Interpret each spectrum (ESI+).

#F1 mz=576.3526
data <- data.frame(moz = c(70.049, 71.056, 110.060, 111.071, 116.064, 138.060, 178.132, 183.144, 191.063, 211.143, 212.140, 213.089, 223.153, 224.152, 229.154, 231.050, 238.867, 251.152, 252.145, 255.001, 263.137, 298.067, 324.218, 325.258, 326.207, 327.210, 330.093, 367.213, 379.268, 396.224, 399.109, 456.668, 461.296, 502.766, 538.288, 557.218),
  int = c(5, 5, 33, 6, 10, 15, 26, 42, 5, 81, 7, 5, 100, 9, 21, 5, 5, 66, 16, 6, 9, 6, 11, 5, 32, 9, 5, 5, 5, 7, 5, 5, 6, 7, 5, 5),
  ann = c(NA, NA, "C6H8NO+", NA, NA, NA, "C10H16N3+", NA, NA, "C11H19N2O2+", "C10H18N3O2+", NA, NA, NA, "C11H21N2O3+", "C10H7N4O3+", NA, NA, NA, NA, NA, NA, NA, NA, NA, NA, NA, NA, NA, NA, NA, NA, NA, NA, NA, NA))
-> Best ion formula, uncertain: C28H46N7O6+. RT 2.7 min.
Chance of each structure for C28H45N7O6 [M+H]+: CC(C)CC(N)C(=O)NC(Cc1cnc[nH]1)C(=O)N1CCCC1C(=O)NC(CC(C)C)C(=O)N1CCCC1C(=O)O (in silico) (0.10); CC(C)CC(NC(=O)C1CCCN1C(=O)C(CC(C)C)NC(=O)C(N)Cc1cnc[nH]1)C(=O)N1CCCC1C(=O)O (0.09); not listed (0.81)

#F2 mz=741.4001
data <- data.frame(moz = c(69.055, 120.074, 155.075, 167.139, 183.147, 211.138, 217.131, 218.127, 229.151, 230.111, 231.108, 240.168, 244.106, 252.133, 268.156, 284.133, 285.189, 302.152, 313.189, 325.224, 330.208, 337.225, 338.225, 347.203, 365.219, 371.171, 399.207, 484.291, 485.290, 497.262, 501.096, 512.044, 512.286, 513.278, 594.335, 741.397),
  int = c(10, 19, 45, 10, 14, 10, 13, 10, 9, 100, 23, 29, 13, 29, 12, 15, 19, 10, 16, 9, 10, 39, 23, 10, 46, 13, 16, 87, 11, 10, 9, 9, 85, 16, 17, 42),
  ann = c(NA, NA, NA, NA, NA, NA, NA, NA, NA, NA, NA, NA, NA, "C12H18N3O3+", NA, NA, NA, NA, NA, NA, NA, NA, NA, NA, NA, NA, NA, NA, NA, NA, NA, NA, NA, NA, NA, "precursor"))
-> Best ion formula, uncertain: C36H53N8O9+. A better scan would help confirm this. RT 2.7 min.
Chance of each structure for C36H52N8O9 [M+H]+: CCC(C)C(NC(=O)C1CCCN1C(=O)CNC(=O)C1CCCN1C(=O)C(N)Cc1ccccc1)C(=O)N1CCCC1C(=O)NC(CC(N)=O)C(=O)O (0.34); not listed (0.66)

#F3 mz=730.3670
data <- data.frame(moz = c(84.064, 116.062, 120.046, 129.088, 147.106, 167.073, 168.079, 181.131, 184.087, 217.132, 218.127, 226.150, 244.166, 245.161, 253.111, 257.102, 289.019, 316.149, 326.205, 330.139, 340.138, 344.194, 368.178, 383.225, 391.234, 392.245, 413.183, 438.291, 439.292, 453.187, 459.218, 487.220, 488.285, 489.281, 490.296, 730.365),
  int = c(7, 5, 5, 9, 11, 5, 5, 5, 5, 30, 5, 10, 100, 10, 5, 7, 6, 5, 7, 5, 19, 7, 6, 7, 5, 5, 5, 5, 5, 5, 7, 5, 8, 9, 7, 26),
  ann = c(NA, NA, NA, NA, NA, NA, NA, "C5H17N4O3+", NA, NA, NA, "C6H20N5O4+", "C11H22N3O3+", "C10H21N4O3+", NA, NA, NA, NA, NA, NA, NA, NA, NA, NA, NA, NA, NA, NA, NA, NA, NA, NA, NA, NA, NA, "precursor"))
-> Ion C35H52N7O8S+, likely [M+H]+ of C35H51N7O8S; structure open. A better scan would help confirm this. RT 2.7 min.
Chance of each structure for C35H51N7O8S [M+H]+: CSCCC(NC(=O)C1CCC(=O)N1)C(=O)N1CCCC1C(=O)NC(Cc1ccccc1)C(=O)N1CCCC1C(=O)NC(CCCCN)C(=O)O (in silico) (0.20); not listed (0.80)

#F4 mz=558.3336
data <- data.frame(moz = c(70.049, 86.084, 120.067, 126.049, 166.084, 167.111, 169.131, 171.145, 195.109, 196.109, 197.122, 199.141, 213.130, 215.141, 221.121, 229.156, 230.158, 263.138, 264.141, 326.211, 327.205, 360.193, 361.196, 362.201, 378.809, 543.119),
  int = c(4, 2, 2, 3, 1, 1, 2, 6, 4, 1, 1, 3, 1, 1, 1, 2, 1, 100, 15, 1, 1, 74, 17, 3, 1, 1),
  ann = c(NA, NA, NA, NA, NA, NA, NA, NA, "C5H15N4O4+", NA, NA, NA, NA, NA, NA, NA, NA, NA, NA, NA, NA, "C19H26N3O4+", NA, NA, NA, NA))
-> [M+H]+ of C29H43N5O6; probably CC(C)C(N)C(=O)NC(C(=O)N1CCCC1C(=O)N1CCCC1C(=O)NC(Cc1ccccc1)C(=O)O)C(C)C or a near isomer. RT 2.7 min.
Chance of each structure for C29H43N5O6 [M+H]+: CC(C)C(N)C(=O)NC(C(=O)N1CCCC1C(=O)N1CCCC1C(=O)NC(Cc1ccccc1)C(=O)O)C(C)C (0.77); not listed (0.23)

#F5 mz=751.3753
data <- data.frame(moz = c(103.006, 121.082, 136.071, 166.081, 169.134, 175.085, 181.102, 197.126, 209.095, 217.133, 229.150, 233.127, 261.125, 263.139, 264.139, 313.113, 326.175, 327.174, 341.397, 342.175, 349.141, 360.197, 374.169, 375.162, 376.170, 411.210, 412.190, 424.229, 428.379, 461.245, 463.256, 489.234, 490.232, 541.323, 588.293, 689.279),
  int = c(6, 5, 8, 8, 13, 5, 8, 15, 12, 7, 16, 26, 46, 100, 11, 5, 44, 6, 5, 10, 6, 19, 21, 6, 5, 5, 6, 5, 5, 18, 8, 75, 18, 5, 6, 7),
  ann = c(NA, NA, "C3H10N3O3+", "C4H12N3O4+", "C9H17N2O+", NA, "C14H13+", NA, "C15H13O+", "C13H17N2O+", NA, "C13H17N2O2+", NA, "C14H19N2O3+", "C18H18NO+", NA, "C20H24NO3+", NA, NA, NA, NA, NA, NA, NA, NA, NA, NA, NA, NA, NA, NA, NA, NA, NA, NA, NA))
-> [M+H]+ of C38H50N6O10; probably CC(C)C(NC(=O)C1CCCN1C(=O)C(N)Cc1ccc(O)cc1)C(=O)NC(CCC(=O)O)C(=O)N1CCCC1C(=O)NC(Cc1ccccc1)C(=O)O or a near isomer. Likely class: Carboxylic acids and derivatives. RT 2.8 min.
Chance of each structure for C38H50N6O10 [M+H]+: CC(C)C(NC(=O)C1CCCN1C(=O)C(N)Cc1ccc(O)cc1)C(=O)NC(CCC(=O)O)C(=O)N1CCCC1C(=O)NC(Cc1ccccc1)C(=O)O (0.75); not listed (0.25)

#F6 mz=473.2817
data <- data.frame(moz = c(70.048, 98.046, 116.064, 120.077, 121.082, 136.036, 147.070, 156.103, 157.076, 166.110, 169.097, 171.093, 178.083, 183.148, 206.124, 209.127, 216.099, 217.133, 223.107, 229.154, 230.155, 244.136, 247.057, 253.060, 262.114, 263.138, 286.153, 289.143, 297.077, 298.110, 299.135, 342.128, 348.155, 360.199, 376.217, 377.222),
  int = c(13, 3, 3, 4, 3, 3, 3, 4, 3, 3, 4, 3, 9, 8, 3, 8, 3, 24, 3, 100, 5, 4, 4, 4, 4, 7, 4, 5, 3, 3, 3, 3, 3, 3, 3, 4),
  ann = c(NA, NA, NA, NA, NA, NA, NA, NA, NA, NA, "C8H13N2O2+", NA, "C5H12N3O4+", "C10H19N2O+", NA, "C11H17N2O2+", NA, "C13H17N2O+", NA, "C11H21N2O3+", NA, NA, NA, NA, NA, "C14H19N2O3+", NA, "C17H21O4+", NA, NA, NA, NA, NA, NA, NA, NA))
-> Ion C25H37N4O5+, likely [M+H]+ of C25H36N4O5; structure open. A better scan would help confirm this. RT 2.8 min.
Chance of each structure for C25H36N4O5 [M+H]+: CCC(C)C(NC(=O)C1CCCN1C(=O)C(Cc1ccccc1)NC(=O)C1CCCN1)C(=O)O (in silico) (0.14); not listed (0.86)

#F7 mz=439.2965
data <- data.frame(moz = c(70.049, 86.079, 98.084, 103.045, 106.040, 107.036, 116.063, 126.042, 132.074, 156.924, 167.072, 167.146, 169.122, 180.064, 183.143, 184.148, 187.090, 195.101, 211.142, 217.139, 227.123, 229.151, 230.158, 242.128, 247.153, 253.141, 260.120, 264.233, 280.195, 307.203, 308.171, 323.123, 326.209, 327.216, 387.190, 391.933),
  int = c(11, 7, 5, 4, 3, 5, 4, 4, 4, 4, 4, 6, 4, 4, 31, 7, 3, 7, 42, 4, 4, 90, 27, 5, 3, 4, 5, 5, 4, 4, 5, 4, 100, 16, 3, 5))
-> Best ion formula, uncertain: C22H39N4O5+. A better scan would help confirm this. RT 2.8 min.

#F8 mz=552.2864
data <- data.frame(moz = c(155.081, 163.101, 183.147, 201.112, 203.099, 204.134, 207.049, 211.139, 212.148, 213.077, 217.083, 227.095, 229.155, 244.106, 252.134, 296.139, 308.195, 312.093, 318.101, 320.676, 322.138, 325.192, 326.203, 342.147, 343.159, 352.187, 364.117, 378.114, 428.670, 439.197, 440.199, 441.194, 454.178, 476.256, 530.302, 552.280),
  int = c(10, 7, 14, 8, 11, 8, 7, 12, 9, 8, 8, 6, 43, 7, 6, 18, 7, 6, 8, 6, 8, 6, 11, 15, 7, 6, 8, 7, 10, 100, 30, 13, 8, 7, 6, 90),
  ann = c(NA, NA, NA, NA, "C6H16N2NaO4+", NA, NA, "C6H19N4O4+", "C7H19N5NaO+", NA, NA, "C12H11N4O+", NA, NA, NA, NA, NA, NA, NA, NA, NA, NA, NA, NA, NA, NA, "C19H19NNaO5+", "C17H17N5NaO4+", NA, NA, NA, NA, NA, NA, NA, "precursor"))
-> Best ion formula, uncertain: C27H39N5NaO6+. A better scan would help confirm this. RT 2.9 min.

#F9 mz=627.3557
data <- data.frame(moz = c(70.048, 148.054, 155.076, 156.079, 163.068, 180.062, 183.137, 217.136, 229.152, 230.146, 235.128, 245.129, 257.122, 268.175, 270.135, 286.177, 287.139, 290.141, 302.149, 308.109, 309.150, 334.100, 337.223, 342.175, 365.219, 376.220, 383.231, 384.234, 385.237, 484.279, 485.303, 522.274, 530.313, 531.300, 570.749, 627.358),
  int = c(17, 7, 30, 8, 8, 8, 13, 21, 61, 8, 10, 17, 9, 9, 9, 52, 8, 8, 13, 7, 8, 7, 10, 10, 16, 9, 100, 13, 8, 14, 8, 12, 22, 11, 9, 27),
  ann = c(NA, NA, NA, NA, NA, "C4H10N3O5+", NA, NA, "C11H21N2O3+", NA, NA, "C14H17N2O2+", NA, NA, NA, NA, "C16H19N2O3+", NA, NA, "C22H14NO+", NA, NA, NA, NA, NA, NA, NA, NA, NA, NA, NA, "C28H36N5O5+", NA, "C31H39N4O4+ (loss of CH8N2O3)", NA, NA))
-> Ion C32H47N6O7+, likely [M+H]+ of C32H46N6O7; structure open. RT 2.9 min.
Chance of each structure for C32H46N6O7 [M+H]+: Isoleucine, L-prolyl-phenylalanyl-prolylglycyl-prolyl-, CCC(C)C(NC(=O)C1CCCN1C(=O)CNC(=O)C1CCCN1C(=O)C(Cc1ccccc1)NC(=O)C1CCCN1)C(=O)O (0.45); not listed (0.55)

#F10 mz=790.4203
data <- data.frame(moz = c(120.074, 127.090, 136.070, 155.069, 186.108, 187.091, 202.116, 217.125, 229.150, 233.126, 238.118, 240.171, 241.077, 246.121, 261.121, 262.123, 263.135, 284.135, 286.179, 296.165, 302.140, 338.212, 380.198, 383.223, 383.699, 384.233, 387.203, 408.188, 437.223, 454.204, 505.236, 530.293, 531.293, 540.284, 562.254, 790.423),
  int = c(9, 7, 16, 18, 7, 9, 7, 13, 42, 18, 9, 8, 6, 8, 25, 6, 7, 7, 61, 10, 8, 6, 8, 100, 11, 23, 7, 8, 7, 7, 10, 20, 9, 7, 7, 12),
  ann = c(NA, NA, NA, NA, NA, NA, NA, NA, NA, NA, "C11H16N3O3+", "C12H22N3O2+", NA, NA, NA, NA, "C9H19N4O5+", NA, NA, NA, NA, NA, NA, NA, NA, NA, NA, NA, NA, NA, NA, NA, NA, NA, NA, NA))
-> Tentatively CCC(C)C(NC(=O)C1CCCN1C(=O)CNC(=O)C1CCCN1C(=O)C(Cc1ccccc1)NC(=O)C1CCCN1C(=O)C(N)Cc1ccc(O)cc1)C(=O)O or a related isomer (C41H55N7O9, [M+H]+). RT 3.0 min.
Chance of each structure for C41H55N7O9 [M+H]+: CCC(C)C(NC(=O)C1CCCN1C(=O)CNC(=O)C1CCCN1C(=O)C(Cc1ccccc1)NC(=O)C1CCCN1C(=O)C(N)Cc1ccc(O)cc1)C(=O)O (0.69); not listed (0.31)

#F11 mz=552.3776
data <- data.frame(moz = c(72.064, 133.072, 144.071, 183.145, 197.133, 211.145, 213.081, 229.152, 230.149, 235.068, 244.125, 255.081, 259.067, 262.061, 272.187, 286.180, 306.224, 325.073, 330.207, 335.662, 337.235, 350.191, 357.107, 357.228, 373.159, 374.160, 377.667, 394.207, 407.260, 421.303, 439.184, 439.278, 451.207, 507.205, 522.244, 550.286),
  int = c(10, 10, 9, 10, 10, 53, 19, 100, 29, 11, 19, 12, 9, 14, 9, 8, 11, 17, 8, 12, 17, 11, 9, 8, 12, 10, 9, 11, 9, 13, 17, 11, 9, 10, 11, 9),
  ann = c(NA, NA, NA, NA, "C15H17+", "C11H19N2O2+", "C4H13N4O6+", "C11H21N2O3+", "C10H20N3O3+", "C6H11N4O6+", "C5H18N5O6+", "C19H11O+", "C8H11N4O6+", "C15H8N3O2+", NA, "C18H24NO2+", "C15H32NO5+", NA, "C20H28NO3+", NA, NA, NA, NA, "C19H33O6+", NA, NA, NA, "C18H28N5O5+", NA, NA, NA, "C23H39N2O6+", NA, NA, NA, NA))
-> Best ion formula, uncertain: C28H50N5O6+. A better scan would help confirm this. RT 3.0 min.

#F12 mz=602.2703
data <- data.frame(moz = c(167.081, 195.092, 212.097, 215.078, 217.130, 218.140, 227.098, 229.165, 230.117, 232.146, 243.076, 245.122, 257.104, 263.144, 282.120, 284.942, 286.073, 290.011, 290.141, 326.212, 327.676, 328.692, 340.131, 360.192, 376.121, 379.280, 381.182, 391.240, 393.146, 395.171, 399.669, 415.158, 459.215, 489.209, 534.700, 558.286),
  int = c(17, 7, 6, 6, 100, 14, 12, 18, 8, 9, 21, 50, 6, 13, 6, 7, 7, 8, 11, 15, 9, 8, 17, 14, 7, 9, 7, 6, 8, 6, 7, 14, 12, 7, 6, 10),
  ann = c("C8H11N2O2+", NA, NA, "C7H11N4O4+", "C8H17N4O3+", NA, NA, NA, "C14H16NO2+", NA, NA, NA, NA, NA, NA, NA, NA, NA, NA, NA, NA, NA, NA, NA, NA, NA, NA, NA, NA, NA, NA, NA, NA, NA, NA, "C28H40N5O7+ (loss of CS)"))
-> Ion C29H40N5O7S+, likely [M+H]+ of C29H39N5O7S; structure open. A better scan would help confirm this. RT 3.0 min.
Chance of each structure for C29H39N5O7S [M+H]+: CSCCC(NC(=O)C1CCC(=O)N1)C(=O)N1CCCC1C(=O)NC(Cc1ccccc1)C(=O)N1CCCC1C(=O)O (in silico) (0.18); not listed (0.82)

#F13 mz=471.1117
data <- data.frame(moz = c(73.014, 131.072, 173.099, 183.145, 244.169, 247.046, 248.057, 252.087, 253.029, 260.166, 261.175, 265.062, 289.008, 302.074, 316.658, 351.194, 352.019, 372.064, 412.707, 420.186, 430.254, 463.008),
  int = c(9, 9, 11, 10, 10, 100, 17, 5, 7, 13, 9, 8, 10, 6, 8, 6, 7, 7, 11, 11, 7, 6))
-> Composition C26H16N4NaO4+; not identified further. A better scan would help confirm this. RT 3.4 min.
Chance of each structure for C13H8N2O2 [2M+Na]+: phenazine-1-carboxylic acid, O=C(O)c1cccc2nc3ccccc3nc12 (0.30); not listed (0.70)

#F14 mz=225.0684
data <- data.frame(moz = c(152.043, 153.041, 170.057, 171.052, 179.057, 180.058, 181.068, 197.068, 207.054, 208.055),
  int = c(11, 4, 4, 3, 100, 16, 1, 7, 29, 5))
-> Best ion formula, uncertain: C13H9N2O2+. A better scan would help confirm this. Some main peaks are unassigned, so the spectrum may be mixed. RT 3.4 min.

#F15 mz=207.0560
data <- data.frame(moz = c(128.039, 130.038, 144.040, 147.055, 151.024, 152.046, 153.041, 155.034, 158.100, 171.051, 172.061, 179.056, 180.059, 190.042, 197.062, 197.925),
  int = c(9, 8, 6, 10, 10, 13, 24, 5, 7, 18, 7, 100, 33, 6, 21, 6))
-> Composition C13H7N2O+; not identified further. A better scan would help confirm this. Some main peaks are unassigned, so the spectrum may be mixed. RT 3.4 min.

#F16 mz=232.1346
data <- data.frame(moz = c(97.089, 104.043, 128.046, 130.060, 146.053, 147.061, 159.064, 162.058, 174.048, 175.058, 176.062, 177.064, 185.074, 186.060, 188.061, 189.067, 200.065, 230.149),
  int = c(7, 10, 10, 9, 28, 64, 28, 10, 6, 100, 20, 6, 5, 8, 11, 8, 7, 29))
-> Composition C14H18NO2+; not identified further. A better scan would help confirm this. Some main peaks are unassigned, so the spectrum may be mixed. RT 3.5 min.

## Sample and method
Organism or sample type: Pseudomonas aeruginosa
Mass spectrometer: microTOF LC
Sample: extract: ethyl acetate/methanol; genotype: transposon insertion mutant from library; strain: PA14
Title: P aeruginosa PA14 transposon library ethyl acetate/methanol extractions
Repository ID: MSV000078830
